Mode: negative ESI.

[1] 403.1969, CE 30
59.0139=100% "C2H3O2-", 61.9886=36%, 99.0451=44% "C5H7O2-", 243.2487=27%.
Result: Tentative composition C19H31O9-. Estimated probability 0.85. The spectrum may be mixed. It comes off at 30.0 min.

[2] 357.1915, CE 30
51.0549=30%, 59.0139=100% "C2H3O2-", 87.0092=35% "C3H3O3-", 109.9059=36%, 268.0236=38%, 357.1915=64% "C18H29O7- (precursor)".
Result: Tentative composition C18H29O7-. Estimated probability 0.87. The spectrum may be mixed. It comes off at 30.0 min.

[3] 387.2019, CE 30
59.0138=100% "C2H3O2-", 141.0171=37%, 284.0239=18%, 319.9272=16%, 387.2006=34% "C19H31O8- (precursor)".
Result: Tentative composition C19H31O8-. Estimated probability 0.72. The spectrum may be mixed. It comes off at 30.0 min.

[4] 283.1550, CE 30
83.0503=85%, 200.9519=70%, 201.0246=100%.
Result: Tentative composition C15H23O5-. A better scan would help confirm this. The spectrum may be mixed. It comes off at 30.0 min.

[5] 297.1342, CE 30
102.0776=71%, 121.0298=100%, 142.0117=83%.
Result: Tentative composition C15H21O6-. The spectrum may be mixed. It comes off at 30.0 min.

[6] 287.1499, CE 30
50.9439=16%, 59.0138=100% "C2H3O2-", 87.0087=20% "C3H3O3-", 87.1085=17%, 202.8260=17%, 210.2140=17%.
Result: Tentative composition C14H23O6-. Estimated probability 0.77. The spectrum may be mixed. It comes off at 30.0 min.

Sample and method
MS platform: Thermo Orbitrap ID-X Tribrid
Sample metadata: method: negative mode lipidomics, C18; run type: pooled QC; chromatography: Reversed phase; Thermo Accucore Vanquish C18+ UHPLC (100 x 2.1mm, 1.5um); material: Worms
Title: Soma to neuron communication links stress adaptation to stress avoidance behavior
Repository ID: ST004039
